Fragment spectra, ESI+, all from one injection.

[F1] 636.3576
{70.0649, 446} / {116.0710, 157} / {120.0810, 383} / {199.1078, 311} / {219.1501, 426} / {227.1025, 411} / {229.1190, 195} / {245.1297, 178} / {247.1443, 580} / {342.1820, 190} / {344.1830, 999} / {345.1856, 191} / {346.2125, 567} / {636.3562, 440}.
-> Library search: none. No confident formula. Fragments with one fitting formula: 120.0810 C8H10N+, 116.0710 C5H10NO2+, 70.0649 C4H8N+. Elutes at 447 s.

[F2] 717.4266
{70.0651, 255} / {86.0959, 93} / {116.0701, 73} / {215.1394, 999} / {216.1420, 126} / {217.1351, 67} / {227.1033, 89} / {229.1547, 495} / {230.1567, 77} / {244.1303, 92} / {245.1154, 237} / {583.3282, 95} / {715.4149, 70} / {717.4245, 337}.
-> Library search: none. No confident formula. Fragments with one fitting formula: 116.0701 C5H10NO2+, 86.0959 C5H12N+, 70.0651 C4H8N+. Elutes at 448 s.

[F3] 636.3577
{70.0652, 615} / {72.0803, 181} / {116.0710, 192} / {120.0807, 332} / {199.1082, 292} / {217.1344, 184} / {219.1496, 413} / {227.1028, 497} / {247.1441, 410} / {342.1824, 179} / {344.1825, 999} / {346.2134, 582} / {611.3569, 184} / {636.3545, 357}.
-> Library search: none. No confident formula. Fragments with one fitting formula: 120.0807 C8H10N+, 116.0710 C5H10NO2+, 72.0803 C4H10N+, 70.0652 C4H8N+. Elutes at 449 s.

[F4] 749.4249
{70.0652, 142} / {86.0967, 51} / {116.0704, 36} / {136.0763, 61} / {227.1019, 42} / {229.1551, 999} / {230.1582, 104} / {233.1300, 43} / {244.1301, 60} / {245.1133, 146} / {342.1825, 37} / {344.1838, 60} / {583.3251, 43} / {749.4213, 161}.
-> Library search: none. No confident formula. Fragments with one fitting formula: 86.0967 C5H12N+, 70.0652 C4H8N+. Elutes at 449 s.

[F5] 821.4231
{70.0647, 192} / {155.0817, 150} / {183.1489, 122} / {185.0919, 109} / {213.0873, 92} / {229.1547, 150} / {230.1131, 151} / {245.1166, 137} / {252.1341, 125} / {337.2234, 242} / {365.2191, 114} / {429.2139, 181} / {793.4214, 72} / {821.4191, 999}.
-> Best ion formula, uncertain: C41H57N8O10+. Elutes at 452 s.
Peak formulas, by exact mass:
  70.0647 = C4H8N+
  155.0817 = C7H11N2O2+
  183.1489 = C10H19N2O+
  185.0919 = C8H13N2O3+
  229.1547 = C11H21N2O3+
  230.1131 = C9H16N3O4+
  245.1166 = C15H17O3+
  252.1341 = C12H18N3O3+
  337.2234 = C17H29N4O3+
  793.4214 = C40H57N8O9+ (loss of CO)
  821.4191 = C41H57N8O10+ precursor

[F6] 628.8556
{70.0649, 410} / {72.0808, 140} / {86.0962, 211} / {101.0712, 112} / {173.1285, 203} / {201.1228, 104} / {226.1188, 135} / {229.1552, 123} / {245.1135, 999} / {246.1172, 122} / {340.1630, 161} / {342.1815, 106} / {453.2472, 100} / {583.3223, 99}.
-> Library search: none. No confident formula. Fragments with one fitting formula: 173.1285 C8H17N2O2+, 101.0712 C4H9N2O+, 86.0962 C5H12N+, 72.0808 C4H10N+, 70.0649 C4H8N+. Elutes at 452 s.

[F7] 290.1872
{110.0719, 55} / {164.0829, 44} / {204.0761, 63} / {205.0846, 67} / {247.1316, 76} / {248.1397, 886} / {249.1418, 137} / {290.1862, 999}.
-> Likely formula C16H23N3O2 ([M+H]+, ion C16H24N3O2+). Elutes at 453 s.
Peak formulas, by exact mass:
  110.0719 = C5H8N3+ (loss of C11H16O2)
  204.0761 = C10H10N3O2+ (loss of C6H14)
  248.1397 = C13H18N3O2+ (loss of C3H6)
  290.1862 = C16H24N3O2+ precursor

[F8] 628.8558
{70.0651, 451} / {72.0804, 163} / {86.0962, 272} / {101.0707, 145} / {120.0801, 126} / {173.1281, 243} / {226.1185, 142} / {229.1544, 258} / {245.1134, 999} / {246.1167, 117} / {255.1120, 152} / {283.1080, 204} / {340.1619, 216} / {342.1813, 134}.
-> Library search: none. No confident formula. Fragments with one fitting formula: 173.1281 C8H17N2O2+, 120.0801 C8H10N+, 101.0707 C4H9N2O+, 86.0962 C5H12N+, 72.0804 C4H10N+, 70.0651 C4H8N+. Elutes at 455 s.

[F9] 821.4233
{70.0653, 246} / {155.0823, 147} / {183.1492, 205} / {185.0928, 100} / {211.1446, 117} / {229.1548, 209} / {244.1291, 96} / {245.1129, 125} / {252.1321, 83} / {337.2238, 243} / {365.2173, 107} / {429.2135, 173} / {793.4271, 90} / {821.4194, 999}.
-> Best ion formula, uncertain: C41H57N8O10+. Elutes at 455 s.
Peak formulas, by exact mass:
  70.0653 = C4H8N+
  155.0823 = C7H11N2O2+
  183.1492 = C10H19N2O+
  185.0928 = C8H13N2O3+
  211.1446 = C11H19N2O2+
  229.1548 = C11H21N2O3+
  244.1291 = C10H18N3O4+
  245.1129 = C10H17N2O5+
  337.2238 = C17H29N4O3+
  793.4271 = C40H57N8O9+ (loss of CO)
  821.4194 = C41H57N8O10+ precursor

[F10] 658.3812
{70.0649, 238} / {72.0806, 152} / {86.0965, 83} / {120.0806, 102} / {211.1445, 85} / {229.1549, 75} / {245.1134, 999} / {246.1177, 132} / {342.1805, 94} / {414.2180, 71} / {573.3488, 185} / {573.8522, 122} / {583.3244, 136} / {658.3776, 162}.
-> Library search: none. No confident formula. Fragments with one fitting formula: 120.0806 C8H10N+, 86.0965 C5H12N+, 72.0806 C4H10N+, 70.0649 C4H8N+. Elutes at 455 s.

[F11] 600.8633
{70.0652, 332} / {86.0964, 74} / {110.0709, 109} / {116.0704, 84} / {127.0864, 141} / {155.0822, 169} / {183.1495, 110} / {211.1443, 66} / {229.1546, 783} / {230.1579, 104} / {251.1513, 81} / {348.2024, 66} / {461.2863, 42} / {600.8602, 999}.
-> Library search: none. No confident formula. Fragments with one fitting formula: 127.0864 C6H11N2O+, 116.0704 C5H10NO2+, 110.0709 C5H8N3+, 86.0964 C5H12N+, 70.0652 C4H8N+. Elutes at 456 s.

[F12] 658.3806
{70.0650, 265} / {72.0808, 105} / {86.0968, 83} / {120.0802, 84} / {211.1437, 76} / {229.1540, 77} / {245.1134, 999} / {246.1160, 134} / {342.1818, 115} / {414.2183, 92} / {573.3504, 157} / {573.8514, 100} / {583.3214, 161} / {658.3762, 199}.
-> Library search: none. No confident formula. Fragments with one fitting formula: 120.0802 C8H10N+, 86.0968 C5H12N+, 72.0808 C4H10N+, 70.0650 C4H8N+. Elutes at 457 s.

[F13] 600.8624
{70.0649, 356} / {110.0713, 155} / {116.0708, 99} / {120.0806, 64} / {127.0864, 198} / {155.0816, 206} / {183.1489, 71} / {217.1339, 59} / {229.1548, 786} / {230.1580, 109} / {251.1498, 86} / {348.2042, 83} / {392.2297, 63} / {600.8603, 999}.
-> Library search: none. No confident formula. Fragments with one fitting formula: 155.0816 C7H11N2O2+, 127.0864 C6H11N2O+, 120.0806 C8H10N+, 116.0708 C5H10NO2+, 110.0713 C5H8N3+, 70.0649 C4H8N+. Elutes at 457 s.

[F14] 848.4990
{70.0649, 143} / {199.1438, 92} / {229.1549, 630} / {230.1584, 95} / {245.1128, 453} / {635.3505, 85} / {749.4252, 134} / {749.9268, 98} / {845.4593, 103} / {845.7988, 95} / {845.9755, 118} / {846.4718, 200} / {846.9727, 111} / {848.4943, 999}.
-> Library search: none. No confident formula. Fragments with one fitting formula: 70.0649 C4H8N+. Elutes at 458 s.

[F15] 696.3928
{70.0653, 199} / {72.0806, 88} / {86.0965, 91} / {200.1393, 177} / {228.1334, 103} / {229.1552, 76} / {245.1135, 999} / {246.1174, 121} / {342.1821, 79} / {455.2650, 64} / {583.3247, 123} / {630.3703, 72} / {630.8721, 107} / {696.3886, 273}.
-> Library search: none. No confident formula. Fragments with one fitting formula: 86.0965 C5H12N+, 72.0806 C4H10N+, 70.0653 C4H8N+. Elutes at 458 s.

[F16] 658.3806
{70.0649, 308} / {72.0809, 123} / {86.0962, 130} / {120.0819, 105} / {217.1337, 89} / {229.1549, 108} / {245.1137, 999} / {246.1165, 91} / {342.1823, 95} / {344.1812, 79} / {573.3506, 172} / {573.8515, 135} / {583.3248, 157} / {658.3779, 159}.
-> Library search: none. No confident formula. Fragments with one fitting formula: 86.0962 C5H12N+, 72.0809 C4H10N+, 70.0649 C4H8N+. Elutes at 459 s.

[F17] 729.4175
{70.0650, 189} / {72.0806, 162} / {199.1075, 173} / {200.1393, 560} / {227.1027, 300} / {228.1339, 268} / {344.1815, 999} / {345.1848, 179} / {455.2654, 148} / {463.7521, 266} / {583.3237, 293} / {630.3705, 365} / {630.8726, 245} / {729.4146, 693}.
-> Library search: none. No confident formula. Fragments with one fitting formula: 72.0806 C4H10N+, 70.0650 C4H8N+. Elutes at 460 s.

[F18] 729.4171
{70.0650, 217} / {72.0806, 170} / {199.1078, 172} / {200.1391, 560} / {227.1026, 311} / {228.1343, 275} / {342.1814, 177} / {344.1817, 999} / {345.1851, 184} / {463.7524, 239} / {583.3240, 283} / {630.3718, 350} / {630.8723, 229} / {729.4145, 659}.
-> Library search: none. No confident formula. Fragments with one fitting formula: 72.0806 C4H10N+, 70.0650 C4H8N+. Elutes at 462 s.

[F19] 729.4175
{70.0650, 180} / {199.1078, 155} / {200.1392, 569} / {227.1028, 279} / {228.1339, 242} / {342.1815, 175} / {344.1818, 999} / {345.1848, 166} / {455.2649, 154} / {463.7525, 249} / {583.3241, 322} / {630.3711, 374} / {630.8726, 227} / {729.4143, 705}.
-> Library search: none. No confident formula. Fragments with one fitting formula: 70.0650 C4H8N+. Elutes at 463 s.

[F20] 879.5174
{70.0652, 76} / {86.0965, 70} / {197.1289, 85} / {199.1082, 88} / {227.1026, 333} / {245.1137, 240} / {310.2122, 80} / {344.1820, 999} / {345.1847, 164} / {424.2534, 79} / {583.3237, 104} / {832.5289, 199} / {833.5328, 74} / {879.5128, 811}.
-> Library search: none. No confident formula. Fragments with one fitting formula: 86.0965 C5H12N+, 70.0652 C4H8N+. Elutes at 465 s.

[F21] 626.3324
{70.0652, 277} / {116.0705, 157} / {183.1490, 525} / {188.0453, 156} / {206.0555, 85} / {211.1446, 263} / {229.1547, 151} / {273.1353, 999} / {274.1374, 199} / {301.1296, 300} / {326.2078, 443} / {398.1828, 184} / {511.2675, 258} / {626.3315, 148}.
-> Likely formula C31H43N7O7 ([M+H]+, ion C31H44N7O7+). Elutes at 465 s.
Peak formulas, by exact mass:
  70.0652 = C4H8N+
  116.0705 = C5H10NO2+
  183.1490 = C10H19N2O+
  188.0453 = C9H6N3O2+
  206.0555 = C9H8N3O3+
  211.1446 = C11H19N2O2+
  229.1547 = C11H21N2O3+
  273.1353 = C14H17N4O2+
  301.1296 = C15H17N4O3+
  398.1828 = C20H24N5O4+
  626.3315 = C31H44N7O7+ precursor

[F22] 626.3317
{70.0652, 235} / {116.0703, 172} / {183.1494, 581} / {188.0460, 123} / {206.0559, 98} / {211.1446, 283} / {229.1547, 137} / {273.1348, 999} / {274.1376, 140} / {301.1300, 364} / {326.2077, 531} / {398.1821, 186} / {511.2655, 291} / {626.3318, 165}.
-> Likely formula C31H43N7O7 ([M+H]+, ion C31H44N7O7+). Elutes at 466 s.
Peak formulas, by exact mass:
  70.0652 = C4H8N+
  116.0703 = C5H10NO2+
  183.1494 = C10H19N2O+
  188.0460 = C9H6N3O2+
  206.0559 = C9H8N3O3+
  211.1446 = C11H19N2O2+
  229.1547 = C11H21N2O3+
  273.1348 = C14H17N4O2+
  301.1300 = C15H17N4O3+
  398.1821 = C20H24N5O4+
  511.2655 = C26H35N6O5+ (loss of C5H9NO2)
  626.3318 = C31H44N7O7+ precursor

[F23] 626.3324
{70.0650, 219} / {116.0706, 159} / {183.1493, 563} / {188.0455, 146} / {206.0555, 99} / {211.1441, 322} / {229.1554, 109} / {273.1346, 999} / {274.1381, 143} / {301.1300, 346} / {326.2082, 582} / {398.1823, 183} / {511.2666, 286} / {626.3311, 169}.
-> Likely formula C31H43N7O7 ([M+H]+, ion C31H44N7O7+). Elutes at 469 s.
Peak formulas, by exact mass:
  70.0650 = C4H8N+
  116.0706 = C5H10NO2+
  183.1493 = C10H19N2O+
  188.0455 = C9H6N3O2+
  206.0555 = C9H8N3O3+
  211.1441 = C11H19N2O2+
  229.1554 = C11H21N2O3+
  273.1346 = C14H17N4O2+
  301.1300 = C15H17N4O3+
  398.1823 = C20H24N5O4+
  511.2666 = C26H35N6O5+ (loss of C5H9NO2)
  626.3311 = C31H44N7O7+ precursor

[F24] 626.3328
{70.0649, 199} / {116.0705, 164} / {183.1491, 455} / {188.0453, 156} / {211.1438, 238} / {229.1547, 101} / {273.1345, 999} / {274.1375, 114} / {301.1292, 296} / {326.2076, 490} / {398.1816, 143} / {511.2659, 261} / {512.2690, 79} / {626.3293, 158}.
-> Likely formula C31H43N7O7 ([M+H]+, ion C31H44N7O7+). Elutes at 470 s.
Peak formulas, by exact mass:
  70.0649 = C4H8N+
  116.0705 = C5H10NO2+
  183.1491 = C10H19N2O+
  188.0453 = C9H6N3O2+
  211.1438 = C11H19N2O2+
  229.1547 = C11H21N2O3+
  273.1345 = C14H17N4O2+
  398.1816 = C20H24N5O4+
  511.2659 = C26H35N6O5+ (loss of C5H9NO2)
  626.3293 = C31H44N7O7+ precursor

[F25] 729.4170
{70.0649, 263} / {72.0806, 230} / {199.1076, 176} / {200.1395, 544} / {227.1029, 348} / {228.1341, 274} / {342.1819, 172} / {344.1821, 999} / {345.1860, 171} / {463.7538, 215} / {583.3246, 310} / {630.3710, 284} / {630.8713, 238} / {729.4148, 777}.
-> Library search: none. No confident formula. Fragments with one fitting formula: 72.0806 C4H10N+, 70.0649 C4H8N+. Elutes at 474 s.

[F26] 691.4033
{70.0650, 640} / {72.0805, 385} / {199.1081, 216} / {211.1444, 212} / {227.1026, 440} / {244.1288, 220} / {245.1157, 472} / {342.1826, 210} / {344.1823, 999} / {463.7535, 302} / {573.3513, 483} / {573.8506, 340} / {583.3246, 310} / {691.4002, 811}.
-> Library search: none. No confident formula. Fragments with one fitting formula: 72.0805 C4H10N+, 70.0650 C4H8N+. Elutes at 475 s.

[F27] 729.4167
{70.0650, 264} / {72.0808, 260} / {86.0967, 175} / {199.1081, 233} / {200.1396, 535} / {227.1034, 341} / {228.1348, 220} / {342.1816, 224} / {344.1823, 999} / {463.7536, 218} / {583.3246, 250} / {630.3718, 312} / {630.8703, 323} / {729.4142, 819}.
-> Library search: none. No confident formula. Fragments with one fitting formula: 86.0967 C5H12N+, 72.0808 C4H10N+, 70.0650 C4H8N+. Elutes at 476 s.

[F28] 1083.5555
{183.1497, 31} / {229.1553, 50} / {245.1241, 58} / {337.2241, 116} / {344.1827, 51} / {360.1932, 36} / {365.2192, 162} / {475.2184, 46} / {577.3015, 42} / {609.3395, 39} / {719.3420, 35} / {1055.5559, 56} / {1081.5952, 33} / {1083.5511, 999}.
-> Best ion formula, uncertain: C55H75N10O13+. Elutes at 477 s.
Peak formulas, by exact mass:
  183.1497 = C10H19N2O+
  229.1553 = C11H21N2O3+
  245.1241 = C9H17N4O4+
  337.2241 = C17H29N4O3+
  360.1932 = C20H22N7+
  1055.5559 = C54H75N10O12+ (loss of CO)
  1083.5511 = C55H75N10O13+ precursor

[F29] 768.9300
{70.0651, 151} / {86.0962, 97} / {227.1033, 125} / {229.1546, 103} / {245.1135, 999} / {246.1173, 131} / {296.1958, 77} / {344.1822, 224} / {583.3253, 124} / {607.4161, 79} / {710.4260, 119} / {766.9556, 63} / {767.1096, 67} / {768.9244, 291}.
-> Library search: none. No confident formula. Fragments with one fitting formula: 86.0962 C5H12N+, 70.0651 C4H8N+. Elutes at 478 s.

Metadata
Organism: Burkholderia
Mass spectrometer: impact
Strain: Burkholderia cenocepacia J2315
Extract: solid-phase extraction
Medium: LB
Genotype: hmgA variant
Project: Burkholderia trimethoprim LB
Keywords: Burkholderia, Trimethoprim
MassIVE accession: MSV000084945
